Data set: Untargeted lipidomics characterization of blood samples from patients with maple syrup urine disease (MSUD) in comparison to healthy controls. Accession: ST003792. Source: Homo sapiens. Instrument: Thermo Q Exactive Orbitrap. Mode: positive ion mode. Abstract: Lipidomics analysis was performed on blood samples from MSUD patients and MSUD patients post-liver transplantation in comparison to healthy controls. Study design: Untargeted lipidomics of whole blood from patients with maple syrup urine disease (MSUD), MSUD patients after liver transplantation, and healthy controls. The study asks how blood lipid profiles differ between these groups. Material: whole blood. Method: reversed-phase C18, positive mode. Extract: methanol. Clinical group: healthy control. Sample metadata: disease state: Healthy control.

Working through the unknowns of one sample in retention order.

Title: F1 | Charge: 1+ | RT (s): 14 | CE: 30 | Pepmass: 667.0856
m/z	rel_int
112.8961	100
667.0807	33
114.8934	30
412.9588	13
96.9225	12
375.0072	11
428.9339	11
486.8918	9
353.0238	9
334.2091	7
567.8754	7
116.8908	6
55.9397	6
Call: Reads as inorganic or metal-containing ion. The spectrum may be mixed.

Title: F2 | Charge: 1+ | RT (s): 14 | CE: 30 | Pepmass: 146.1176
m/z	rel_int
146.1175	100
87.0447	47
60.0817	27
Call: Tentatively Deoxycarnitine, C[N+](C)(C)CCCC(=O)O (C7H16NO2, [M]+).
Peaks: 60.0817 C3H10N+ loss of C4H6O2; 87.0447 C4H7O2+ loss of C3H9N; 146.1175 C7H16NO2+ (precursor)
Possible structures for C7H16NO2 [M]+ (probability): Deoxycarnitine, C[N+](C)(C)CCCC(=O)O (67%); Acetylcholine, CC(=O)OCC[N+](C)(C)C (16%); something else (17%)

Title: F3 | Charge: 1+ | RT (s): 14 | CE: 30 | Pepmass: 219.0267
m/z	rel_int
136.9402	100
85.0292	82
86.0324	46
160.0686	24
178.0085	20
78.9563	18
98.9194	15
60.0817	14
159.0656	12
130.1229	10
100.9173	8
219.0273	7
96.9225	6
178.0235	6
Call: No annotation.

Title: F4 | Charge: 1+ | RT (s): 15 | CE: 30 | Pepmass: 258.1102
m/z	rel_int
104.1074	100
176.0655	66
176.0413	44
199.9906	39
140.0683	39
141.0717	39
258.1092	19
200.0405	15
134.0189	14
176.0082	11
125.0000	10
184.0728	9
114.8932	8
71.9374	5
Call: The ion is C8H21NO6P+. A better scan would help confirm this. Some main peaks are unassigned, so the spectrum may be mixed. The spectrum may be mixed.

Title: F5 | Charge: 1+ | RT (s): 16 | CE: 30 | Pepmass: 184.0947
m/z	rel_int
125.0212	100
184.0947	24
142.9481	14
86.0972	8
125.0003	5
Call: Tentatively Carnitine, C[N+](C)(C)CC(O)CC(=O)O (C7H15NO3, [M+Na]+).
Peaks: 86.0972 C5H12N+ loss of C2H3NaO3; 125.0212 C4H6NaO3+ loss of C3H9N; 184.0947 C7H15NNaO3+ (precursor)
Possible structures for C7H16NO3 [M+Na]+ (probability): Carnitine, C[N+](C)(C)CC(O)CC(=O)O (64%); something else (36%)

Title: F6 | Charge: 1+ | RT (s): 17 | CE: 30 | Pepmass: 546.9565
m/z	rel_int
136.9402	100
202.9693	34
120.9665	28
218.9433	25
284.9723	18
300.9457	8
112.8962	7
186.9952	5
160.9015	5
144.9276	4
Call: Reads as inorganic or metal-containing ion.

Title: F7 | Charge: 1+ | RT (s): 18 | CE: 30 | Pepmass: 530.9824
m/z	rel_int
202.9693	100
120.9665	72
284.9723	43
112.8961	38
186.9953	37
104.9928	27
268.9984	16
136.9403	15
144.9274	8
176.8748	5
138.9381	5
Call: Reads as inorganic or metal-containing ion.

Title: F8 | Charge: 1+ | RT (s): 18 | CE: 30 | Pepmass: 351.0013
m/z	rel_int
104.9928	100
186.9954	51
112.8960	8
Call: Probably not a sample metabolite as such: salt cluster ion, C8H12O8Na5+.

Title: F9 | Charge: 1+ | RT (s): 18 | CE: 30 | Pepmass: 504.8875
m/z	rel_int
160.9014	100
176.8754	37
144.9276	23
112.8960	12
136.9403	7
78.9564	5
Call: Reads as inorganic or metal-containing ion.

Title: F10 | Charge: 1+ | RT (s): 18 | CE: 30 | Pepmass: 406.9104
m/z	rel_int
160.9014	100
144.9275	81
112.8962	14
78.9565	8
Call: Reads as inorganic or metal-containing ion.

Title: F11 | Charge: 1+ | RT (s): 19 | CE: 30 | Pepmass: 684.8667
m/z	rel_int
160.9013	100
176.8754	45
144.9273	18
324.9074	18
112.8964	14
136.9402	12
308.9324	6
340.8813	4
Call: Reads as inorganic or metal-containing ion.

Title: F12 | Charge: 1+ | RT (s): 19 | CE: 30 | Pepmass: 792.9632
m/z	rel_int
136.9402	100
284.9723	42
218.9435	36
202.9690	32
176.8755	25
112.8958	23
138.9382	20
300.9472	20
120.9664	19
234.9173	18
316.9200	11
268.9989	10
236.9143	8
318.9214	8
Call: Probably not a sample metabolite as such: salt cluster ion, C16H27O20PNa8K+.

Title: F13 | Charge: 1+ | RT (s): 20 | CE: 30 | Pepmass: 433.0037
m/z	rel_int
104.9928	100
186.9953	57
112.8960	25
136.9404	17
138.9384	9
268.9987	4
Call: Probably not a sample metabolite as such: salt cluster ion, C10H15O10Na6+.

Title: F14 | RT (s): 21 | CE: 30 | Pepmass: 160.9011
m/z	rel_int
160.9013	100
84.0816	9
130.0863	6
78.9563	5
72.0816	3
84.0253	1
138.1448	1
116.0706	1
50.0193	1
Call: Unknown.

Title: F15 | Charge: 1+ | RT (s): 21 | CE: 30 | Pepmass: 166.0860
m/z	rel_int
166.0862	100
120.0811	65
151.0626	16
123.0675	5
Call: Likely formula C9H11NO2 ([M+H]+, ion C9H12NO2+).
Peaks: 120.0811 C8H10N+ loss of CH2O2; 151.0626 C8H9NO2+•; 166.0862 C9H12NO2+ (precursor)
Possible structures for C9H11NO2 [M+H]+ (probability): Phenylalanine, NC(Cc1ccccc1)C(=O)O (11%); something else (89%)

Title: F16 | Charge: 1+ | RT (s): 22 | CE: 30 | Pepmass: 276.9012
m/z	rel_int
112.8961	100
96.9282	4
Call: Probably not a sample metabolite as such: salt cluster ion, C4H6O4ClNa2K2+.

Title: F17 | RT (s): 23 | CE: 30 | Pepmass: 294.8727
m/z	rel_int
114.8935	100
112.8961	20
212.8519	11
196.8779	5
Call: Reads as inorganic or metal-containing ion.

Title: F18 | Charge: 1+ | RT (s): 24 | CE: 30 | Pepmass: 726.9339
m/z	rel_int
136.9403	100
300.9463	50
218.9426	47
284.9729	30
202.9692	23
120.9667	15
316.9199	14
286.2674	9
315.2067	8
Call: Probably not a sample metabolite as such: salt cluster ion, C14H24O18PNa6K2+.

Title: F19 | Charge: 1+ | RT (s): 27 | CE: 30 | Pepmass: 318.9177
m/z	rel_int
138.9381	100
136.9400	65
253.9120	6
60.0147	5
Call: Reads as inorganic or metal-containing ion.

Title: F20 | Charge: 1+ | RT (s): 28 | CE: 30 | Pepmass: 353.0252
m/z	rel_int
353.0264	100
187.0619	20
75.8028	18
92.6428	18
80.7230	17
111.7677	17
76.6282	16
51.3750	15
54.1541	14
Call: Ion formula probably C10H11N4NaO7P+. This ion alone may not settle the call.

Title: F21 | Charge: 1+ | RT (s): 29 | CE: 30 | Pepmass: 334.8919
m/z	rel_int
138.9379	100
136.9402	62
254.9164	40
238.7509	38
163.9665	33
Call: Reads as inorganic or metal-containing ion.

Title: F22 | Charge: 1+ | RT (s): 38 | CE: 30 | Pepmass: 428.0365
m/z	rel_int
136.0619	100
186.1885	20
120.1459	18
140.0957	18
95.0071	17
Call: Tentatively Adenosine 3',5'-diphosphate, Nc1ncnc2c1ncn2C1OC(COP(=O)(O)O)C(OP(=O)(O)O)C1O or a related isomer (C10H15N5O10P2, [M+H]+).
Possible structures for C10H15N5O10P2 [M+H]+ (probability): Adenosine 3',5'-diphosphate, Nc1ncnc2c1ncn2C1OC(COP(=O)(O)O)C(OP(=O)(O)O)C1O (32%); Adenosine 5'-diphosphate, Nc1ncnc2c1ncn2C1OC(COP(=O)(O)OP(=O)(O)O)C(O)C1O (6%); adenosine-2'-5'-diphosphate, Nc1ncnc2c1ncn2C1OC(COP(=O)(O)O)C(O)C1OP(=O)(O)O (5%); something else (57%)

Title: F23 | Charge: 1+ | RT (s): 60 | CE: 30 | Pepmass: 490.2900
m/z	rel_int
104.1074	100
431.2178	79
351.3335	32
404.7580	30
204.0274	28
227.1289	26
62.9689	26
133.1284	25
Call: Tentatively the lipid LPC 14:0 (C22H46NO7P, [M+Na]+).
Peaks: 104.1074 C5H14NO+; 227.1289 C12H19O4+; 431.2178 C19H37NaO7P+ loss of C3H9N

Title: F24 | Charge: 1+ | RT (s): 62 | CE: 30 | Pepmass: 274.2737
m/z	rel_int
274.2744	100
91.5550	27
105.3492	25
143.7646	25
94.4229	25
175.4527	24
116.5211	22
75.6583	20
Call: Ion formula probably C16H36NO2+. A better scan would help confirm this. Some main peaks are unassigned, so the spectrum may be mixed.

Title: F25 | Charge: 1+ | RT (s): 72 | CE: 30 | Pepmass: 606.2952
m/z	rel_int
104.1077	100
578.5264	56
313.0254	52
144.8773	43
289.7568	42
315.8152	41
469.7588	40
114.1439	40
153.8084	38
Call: The ion is C30H50KNO7P+. This ion alone may not settle the call. Some main peaks are unassigned, so the spectrum may be mixed.

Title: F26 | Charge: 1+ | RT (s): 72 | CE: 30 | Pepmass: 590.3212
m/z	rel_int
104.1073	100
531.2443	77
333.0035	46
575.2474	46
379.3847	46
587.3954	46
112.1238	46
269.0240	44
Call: Probably LPC 22:6, C30H50NO7P, as [M+Na]+.

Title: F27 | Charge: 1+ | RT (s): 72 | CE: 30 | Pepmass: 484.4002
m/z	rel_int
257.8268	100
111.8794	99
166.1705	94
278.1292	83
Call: Ion formula probably C25H56NO7+. What was isolated is the M+2 isotope of that ion.

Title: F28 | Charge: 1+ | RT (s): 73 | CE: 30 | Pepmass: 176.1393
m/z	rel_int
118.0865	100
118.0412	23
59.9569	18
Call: Ion formula probably C7H18N3O2+.
Peaks: 118.0865 C5H12NO2+ loss of C2H6N2

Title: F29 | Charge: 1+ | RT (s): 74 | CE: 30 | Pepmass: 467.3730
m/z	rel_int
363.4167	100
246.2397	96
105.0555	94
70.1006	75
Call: Ion formula probably C28H51O5+. May be an in-source fragment. Some main peaks are unassigned, so the spectrum may be mixed.
